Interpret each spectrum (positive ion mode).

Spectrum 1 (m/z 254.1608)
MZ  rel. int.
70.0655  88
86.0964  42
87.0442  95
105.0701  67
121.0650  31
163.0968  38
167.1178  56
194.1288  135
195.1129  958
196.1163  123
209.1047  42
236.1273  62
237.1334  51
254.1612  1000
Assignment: [M+H]+ of C11H19N5O2; a weak lead is Verpacamide A, NC(N)=NCCCC1NC(=O)C2CCCN2C1=O or something close to it. Likely class: Carboxylic acids and derivatives. Confidence 0.56. Retention time: 0.7 min.
Assigned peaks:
  70.0655 C4H8N+ loss of C7H12N4O2
  86.0964 C5H12N+ loss of C6H8N4O2
  87.0442 C4H7O2+ loss of C7H13N5
  105.0701 C8H9+ loss of C3H11N5O2
  167.1178 C9H15N2O+ loss of C2H5N3O
  194.1288 C10H16N3O+ loss of CH4N2O
  195.1129 C10H15N2O2+ loss of CH5N3
  209.1047 C9H13N4O2+ loss of C2H7N
  237.1334 C11H17N4O2+ loss of NH3
  254.1612 C11H20N5O2+ (precursor)
Structure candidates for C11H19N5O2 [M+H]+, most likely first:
  0.56 Verpacamide A, NC(N)=NCCCC1NC(=O)C2CCCN2C1=O
  0.44 none of these

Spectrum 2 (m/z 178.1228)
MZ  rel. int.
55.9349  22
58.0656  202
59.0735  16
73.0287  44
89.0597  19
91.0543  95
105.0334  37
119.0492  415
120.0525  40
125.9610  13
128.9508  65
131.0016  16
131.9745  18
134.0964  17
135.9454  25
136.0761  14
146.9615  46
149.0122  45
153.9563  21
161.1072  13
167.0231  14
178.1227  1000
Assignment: C11H16NO+; most likely C11H16NO as [M]+. No structure assigned. Confidence 0.83. Retention time: 0.7 min.
Assigned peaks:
  58.0656 C3H8N+ loss of C8H8O
  91.0543 C7H7+ loss of C4H9NO
  105.0334 C7H5O+ loss of C4H11N
  119.0492 C8H7O+ loss of C3H9N
  134.0964 C9H12N+ loss of C2H4O
  178.1227 C11H16NO+ (precursor)
Structure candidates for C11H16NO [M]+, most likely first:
  0.52 trimethyl(phenacyl)azanium, C[N+](C)(C)CC(=O)c1ccccc1
  0.48 none of these

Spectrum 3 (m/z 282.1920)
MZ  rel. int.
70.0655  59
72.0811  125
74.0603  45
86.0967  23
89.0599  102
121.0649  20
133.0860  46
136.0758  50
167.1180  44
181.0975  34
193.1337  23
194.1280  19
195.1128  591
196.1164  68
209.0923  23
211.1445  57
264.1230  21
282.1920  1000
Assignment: Fragments with one fitting formula: 89.0599 C4H9O2+, 74.0603 C3H8NO+, 72.0811 C4H10N+, 70.0655 C4H8N+. Retention time: 0.7 min.

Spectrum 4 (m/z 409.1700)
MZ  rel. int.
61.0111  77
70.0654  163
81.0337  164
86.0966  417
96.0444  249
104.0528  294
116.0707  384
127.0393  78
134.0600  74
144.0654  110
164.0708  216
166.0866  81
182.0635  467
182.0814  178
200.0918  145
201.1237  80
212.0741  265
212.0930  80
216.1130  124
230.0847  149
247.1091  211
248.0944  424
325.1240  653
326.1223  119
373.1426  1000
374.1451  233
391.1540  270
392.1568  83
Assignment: Fragments with one fitting formula: 144.0654 C6H10NO3+, 127.0393 C6H7O3+, 116.0707 C5H10NO2+, 86.0966 C5H12N+, 81.0337 C5H5O+, 70.0654 C4H8N+. Retention time: 0.7 min.

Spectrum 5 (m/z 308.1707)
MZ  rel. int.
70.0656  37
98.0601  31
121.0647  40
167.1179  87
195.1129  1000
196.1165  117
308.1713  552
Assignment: C14H22N5O3+; most likely C14H21N5O3 as [M+H]+. No structure assigned. Confidence 0.80. Retention time: 0.7 min.
Assigned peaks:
  167.1179 C9H15N2O+ loss of C5H7N3O2
  195.1129 C10H15N2O2+ loss of C4H7N3O
  308.1713 C14H22N5O3+ (precursor)

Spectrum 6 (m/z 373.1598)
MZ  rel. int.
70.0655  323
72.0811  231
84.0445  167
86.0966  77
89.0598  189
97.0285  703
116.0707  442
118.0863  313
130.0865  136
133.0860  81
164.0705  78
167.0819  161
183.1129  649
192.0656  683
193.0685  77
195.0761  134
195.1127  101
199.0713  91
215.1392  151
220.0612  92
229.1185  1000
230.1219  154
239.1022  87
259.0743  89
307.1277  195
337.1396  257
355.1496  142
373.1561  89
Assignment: Tentative composition C16H25N2O8+. Confidence 0.80. Retention time: 0.7 min.
Assigned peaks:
  70.0655 C4H8N+
  72.0811 C4H10N+
  84.0445 C4H6NO+
  86.0966 C5H12N+
  89.0598 C4H9O2+
  97.0285 C5H5O2+
  116.0707 C5H10NO2+
  118.0863 C5H12NO2+
  130.0865 C6H12NO2+
  133.0860 C6H13O3+
  164.0705 C9H10NO2+
  167.0819 C8H11N2O2+
  183.1129 C9H15N2O2+ loss of C7H10O6
  192.0656 C10H10NO3+ loss of C6H15NO5
  195.0761 C9H11N2O3+ loss of C7H14O5
  195.1127 C10H15N2O2+ loss of C6H10O6
  199.0713 C8H11N2O4+ loss of C8H14O4
  215.1392 C10H19N2O3+ loss of C6H6O5
  229.1185 C10H17N2O4+ loss of C6H8O4
  239.1022 C11H15N2O4+ loss of C5H10O4
  307.1277 C15H19N2O5+ loss of CH6O3
  337.1396 C16H21N2O6+ loss of 2 H2O
  355.1496 C16H23N2O7+ loss of H2O

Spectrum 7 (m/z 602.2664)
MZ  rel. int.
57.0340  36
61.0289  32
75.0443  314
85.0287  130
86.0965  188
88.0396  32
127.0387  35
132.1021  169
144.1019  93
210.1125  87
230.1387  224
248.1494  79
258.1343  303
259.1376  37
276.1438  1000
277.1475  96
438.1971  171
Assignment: C24H44NO16+; most likely C24H43NO16 as [M+H]+. No structure assigned. Confidence 0.80. Retention time: 0.7 min.
Assigned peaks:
  75.0443 C3H7O2+
  85.0287 C4H5O2+
  86.0965 C5H12N+
  132.1021 C6H14NO2+
  144.1019 C7H14NO2+
  210.1125 C11H16NO3+
  230.1387 C11H20NO4+
  248.1494 C11H22NO5+
  258.1343 C12H20NO5+
  276.1438 C12H22NO6+
  438.1971 C18H32NO11+ loss of C6H12O5

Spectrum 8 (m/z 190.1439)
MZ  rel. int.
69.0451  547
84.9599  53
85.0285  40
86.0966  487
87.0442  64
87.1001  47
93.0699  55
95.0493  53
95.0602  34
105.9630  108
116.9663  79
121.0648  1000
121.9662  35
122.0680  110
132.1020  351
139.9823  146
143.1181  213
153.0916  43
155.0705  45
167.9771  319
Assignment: Tentative composition C9H20NO3+. Much of the strong signal is not assigned to this ion. Retention time: 0.7 min.

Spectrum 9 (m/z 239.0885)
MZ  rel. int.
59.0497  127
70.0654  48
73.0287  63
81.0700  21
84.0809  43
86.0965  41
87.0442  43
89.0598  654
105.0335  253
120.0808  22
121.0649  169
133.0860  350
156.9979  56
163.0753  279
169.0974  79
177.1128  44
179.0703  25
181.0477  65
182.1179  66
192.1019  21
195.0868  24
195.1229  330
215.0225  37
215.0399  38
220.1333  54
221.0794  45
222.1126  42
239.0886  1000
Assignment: Tentative composition C10H16NaO5+. A better scan would help confirm this. Confidence 0.73. Retention time: 0.7 min.
Assigned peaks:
  59.0497 C3H7O+ loss of C7H9NaO4
  73.0287 C3H5O2+ loss of C7H11NaO3
  87.0442 C4H7O2+ loss of C6H9NaO3
  89.0598 C4H9O2+ loss of C6H7NaO3
  105.0335 C7H5O+ loss of C3H11NaO4
  121.0649 C8H9O+ loss of C2H7NaO4
  133.0860 C6H13O3+ loss of C4H3NaO2
  163.0753 C10H11O2+ loss of H5NaO3
  181.0477 C7H10NaO4+ loss of C3H6O
  221.0794 C10H14NaO4+ loss of H2O
  239.0886 C10H16NaO5+ (precursor)

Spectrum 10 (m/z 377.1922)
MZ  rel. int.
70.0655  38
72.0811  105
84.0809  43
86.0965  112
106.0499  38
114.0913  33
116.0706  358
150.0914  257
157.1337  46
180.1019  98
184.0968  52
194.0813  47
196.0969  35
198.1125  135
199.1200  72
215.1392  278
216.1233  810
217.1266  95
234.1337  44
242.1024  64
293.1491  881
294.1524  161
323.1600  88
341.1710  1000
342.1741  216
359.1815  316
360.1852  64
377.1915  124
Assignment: C16H29N2O8+; most likely C16H28N2O8 as [M+H]+. No structure assigned. Likely class: Carboxylic acids and derivatives. Confidence 0.89. Retention time: 0.7 min.
Assigned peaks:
  72.0811 C4H10N+
  84.0809 C5H10N+
  86.0965 C5H12N+
  116.0706 C5H10NO2+
  150.0914 C9H12NO+
  157.1337 C8H17N2O+
  180.1019 C10H14NO2+ loss of C6H15NO6
  184.0968 C9H14NO3+ loss of C7H15NO5
  194.0813 C10H12NO3+ loss of C6H17NO5
  198.1125 C10H16NO3+ loss of C6H13NO5
  215.1392 C10H19N2O3+ loss of C6H10O5
  216.1233 C10H18NO4+ loss of C6H11NO4
  234.1337 C10H20NO5+ loss of C6H9NO3
  242.1024 C11H16NO5+ loss of C5H13NO3
  293.1491 C15H21N2O4+ loss of CH8O4
  323.1600 C16H23N2O5+ loss of 3 H2O
  341.1710 C16H25N2O6+ loss of 2 H2O
  359.1815 C16H27N2O7+ loss of H2O
  377.1915 C16H29N2O8+ (precursor)
Structure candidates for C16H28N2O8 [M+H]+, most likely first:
  0.09 CC(C)C(NCC(=O)C(O)C(O)C(O)CO)C(=O)N1CCCC1C(=O)O (in silico)
  0.05 CC(C)C(NCC1(O)OC(CO)C(O)C1O)C(=O)N1CCCC1C(=O)O (in silico)
  0.86 none of these

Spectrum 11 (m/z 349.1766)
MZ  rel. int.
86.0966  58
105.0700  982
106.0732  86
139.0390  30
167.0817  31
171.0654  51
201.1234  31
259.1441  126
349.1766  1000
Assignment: Candidate ion formulas, none certain: C18H25N2O5+ (score 0.55, explains 89%). The first would be C18H24N2O5 as [M+H]+. Under C18H25N2O5+: assigned ions: 259.1441 C15H19N2O2+, 171.0654 C8H11O4+, 105.0700 C8H9+, 86.0966 C5H12N+. Retention time: 0.7 min.

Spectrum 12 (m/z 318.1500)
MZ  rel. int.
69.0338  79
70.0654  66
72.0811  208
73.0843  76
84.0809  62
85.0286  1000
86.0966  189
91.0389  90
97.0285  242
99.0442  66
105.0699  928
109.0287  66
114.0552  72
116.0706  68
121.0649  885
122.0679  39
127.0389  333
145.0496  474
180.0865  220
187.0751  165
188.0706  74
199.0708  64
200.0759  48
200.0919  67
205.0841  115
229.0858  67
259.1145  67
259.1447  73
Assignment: Candidate ion formulas, none certain: C18H21FNO3+ (score 0.27, explains 75%). Fragments with one fitting formula: 116.0706 C5H10NO2+, 114.0552 C5H8NO2+, 109.0287 C6H5O2+, 105.0699 C8H9+, 91.0389 C3H7O3+, 86.0966 C5H12N+, 85.0286 C4H5O2+, 84.0809 C5H10N+, 72.0811 C4H10N+, 70.0654 C4H8N+, 69.0338 C4H5O+. Retention time: 0.7 min.

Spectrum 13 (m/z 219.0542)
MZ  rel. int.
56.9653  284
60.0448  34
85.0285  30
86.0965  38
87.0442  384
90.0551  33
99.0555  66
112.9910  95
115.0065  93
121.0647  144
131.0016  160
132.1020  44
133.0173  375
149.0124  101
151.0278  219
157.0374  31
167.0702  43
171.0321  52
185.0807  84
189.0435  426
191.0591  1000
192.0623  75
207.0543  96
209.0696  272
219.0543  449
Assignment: Reads as calcium adduct ion (CaC7H15O5+). A better scan would help confirm this. Confidence 0.95. Retention time: 0.7 min.

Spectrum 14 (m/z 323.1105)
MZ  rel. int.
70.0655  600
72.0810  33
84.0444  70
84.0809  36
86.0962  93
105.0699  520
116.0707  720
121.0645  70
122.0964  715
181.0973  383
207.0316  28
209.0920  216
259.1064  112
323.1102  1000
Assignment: Candidate ion formulas, none certain: C11H19N2O9+ (score 0.11, explains 94%). Fragments with one fitting formula: 122.0964 C8H12N+, 116.0707 C5H10NO2+, 105.0699 C8H9+, 86.0962 C5H12N+, 84.0809 C5H10N+, 84.0444 C4H6NO+, 70.0655 C4H8N+. Retention time: 0.7 min.

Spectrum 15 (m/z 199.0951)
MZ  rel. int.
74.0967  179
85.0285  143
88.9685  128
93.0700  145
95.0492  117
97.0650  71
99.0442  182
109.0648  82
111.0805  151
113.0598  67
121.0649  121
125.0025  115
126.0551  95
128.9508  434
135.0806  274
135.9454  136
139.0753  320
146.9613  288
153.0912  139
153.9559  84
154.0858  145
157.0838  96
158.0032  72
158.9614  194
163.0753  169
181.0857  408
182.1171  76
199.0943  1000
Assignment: Precursor loses H2O to 181.0857, C2H2O to 157.0838. Fragments with one fitting formula: 97.0650 C6H9O+, 93.0700 C7H9+, 85.0285 C4H5O2+. Retention time: 0.7 min.

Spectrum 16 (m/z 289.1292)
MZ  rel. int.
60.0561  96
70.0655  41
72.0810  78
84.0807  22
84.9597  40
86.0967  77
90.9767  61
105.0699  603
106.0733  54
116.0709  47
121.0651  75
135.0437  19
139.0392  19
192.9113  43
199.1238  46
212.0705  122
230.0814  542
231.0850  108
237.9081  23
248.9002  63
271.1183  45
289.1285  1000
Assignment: Tentative composition C14H17N4O3+. A better scan would help confirm this. Confidence 0.71. Retention time: 0.7 min.
Assigned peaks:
  70.0655 C4H8N+
  72.0810 C4H10N+
  86.0967 C5H12N+
  105.0699 C8H9+ loss of C6H8N4O3
  116.0709 C5H10NO2+ loss of C9H7N3O
  121.0651 C8H9O+ loss of C6H8N4O2
  199.1238 C13H15N2+ loss of CH2N2O3
  212.0705 C13H10NO2+ loss of CH7N3O
  230.0814 C13H12NO3+ loss of CH5N3
  271.1183 C14H15N4O2+ loss of H2O
  289.1285 C14H17N4O3+ (precursor)
Structure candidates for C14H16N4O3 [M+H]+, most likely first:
  0.22 Piromidic acid, CCn1cc(C(=O)O)c(=O)c2cnc(N3CCCC3)nc21
  0.78 none of these

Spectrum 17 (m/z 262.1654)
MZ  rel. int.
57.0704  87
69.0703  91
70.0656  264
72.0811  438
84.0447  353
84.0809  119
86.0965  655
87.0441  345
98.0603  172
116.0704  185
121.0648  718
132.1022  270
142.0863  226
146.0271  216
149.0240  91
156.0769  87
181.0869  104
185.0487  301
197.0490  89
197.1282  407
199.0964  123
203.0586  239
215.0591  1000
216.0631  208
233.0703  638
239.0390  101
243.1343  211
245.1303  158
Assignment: C12H24NO5+; most likely C12H23NO5 as [M+H]+. No structure assigned. Likely class: Carboxylic acids and derivatives. A better scan would help confirm this. Confidence 0.85. Retention time: 0.8 min.
Assigned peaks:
  57.0704 C4H9+
  69.0703 C5H9+ loss of C7H15NO5
  70.0656 C4H8N+ loss of C8H16O5
  72.0811 C4H10N+ loss of C8H14O5
  84.0447 C4H6NO+ loss of C8H18O4
  84.0809 C5H10N+ loss of C7H14O5
  86.0965 C5H12N+ loss of C7H12O5
  87.0441 C4H7O2+ loss of C8H17NO3
  98.0603 C5H8NO+ loss of C7H16O4
  116.0704 C5H10NO2+ loss of C7H14O3
  121.0648 C8H9O+ loss of C4H15NO4
  132.1022 C6H14NO2+ loss of C6H10O3
  142.0863 C7H12NO2+ loss of C5H12O3
  181.0869 C10H13O3+ loss of C2H11NO2
  199.0964 C10H15O4+ loss of C2H9NO

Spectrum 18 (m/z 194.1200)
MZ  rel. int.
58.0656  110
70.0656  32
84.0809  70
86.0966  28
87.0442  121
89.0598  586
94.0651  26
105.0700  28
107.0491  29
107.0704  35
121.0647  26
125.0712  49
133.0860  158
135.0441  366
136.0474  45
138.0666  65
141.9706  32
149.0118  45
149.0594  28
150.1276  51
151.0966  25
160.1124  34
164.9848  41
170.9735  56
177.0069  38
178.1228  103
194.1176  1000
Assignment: C11H16NO2+; most likely C11H15NO2 as [M+H]+. No structure assigned. Confidence 0.85. Retention time: 0.8 min.
Assigned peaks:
  58.0656 C3H8N+ loss of C8H8O2
  70.0656 C4H8N+ loss of C7H8O2
  84.0809 C5H10N+ loss of C6H6O2
  86.0966 C5H12N+ loss of C6H4O2
  87.0442 C4H7O2+ loss of C7H9N
  94.0651 C6H8N+ loss of C5H8O2
  105.0700 C8H9+ loss of C3H7NO2
  107.0491 C7H7O+ loss of C4H9NO
  121.0647 C8H9O+ loss of C3H7NO
  135.0441 C8H7O2+ loss of C3H9N
  149.0594 C9H9O2+ loss of C2H7N
  150.1276 C10H16N+ loss of CO2
  194.1176 C11H16NO2+ (precursor)

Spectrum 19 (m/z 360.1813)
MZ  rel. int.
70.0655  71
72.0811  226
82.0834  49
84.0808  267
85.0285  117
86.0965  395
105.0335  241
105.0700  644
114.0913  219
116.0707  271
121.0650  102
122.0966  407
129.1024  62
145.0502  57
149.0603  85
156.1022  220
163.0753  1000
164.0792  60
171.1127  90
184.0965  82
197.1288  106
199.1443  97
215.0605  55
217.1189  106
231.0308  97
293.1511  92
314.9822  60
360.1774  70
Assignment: Tentative composition C20H26NO5+. Confidence 0.61. Retention time: 0.8 min.
Assigned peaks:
  70.0655 C4H8N+
  72.0811 C4H10N+
  84.0808 C5H10N+
  85.0285 C4H5O2+
  86.0965 C5H12N+
  105.0335 C7H5O+
  105.0700 C8H9+
  114.0913 C6H12NO+
  116.0707 C5H10NO2+
  121.0650 C8H9O+
  122.0966 C8H12N+
  145.0502 C6H9O4+
  149.0603 C9H9O2+
  156.1022 C8H14NO2+
  163.0753 C10H11O2+ loss of C10H15NO3
  184.0965 C9H14NO3+ loss of C11H12O2
  360.1774 C20H26NO5+ (precursor)

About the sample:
Sample origin: Homo sapiens
Mass spectrometer: Q Exactive
Material: feces
Method: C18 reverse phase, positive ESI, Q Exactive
Time: day 14
Extract: ethanol-water (9:1)
Tags: SEED, untargeted metabolomics, fecal
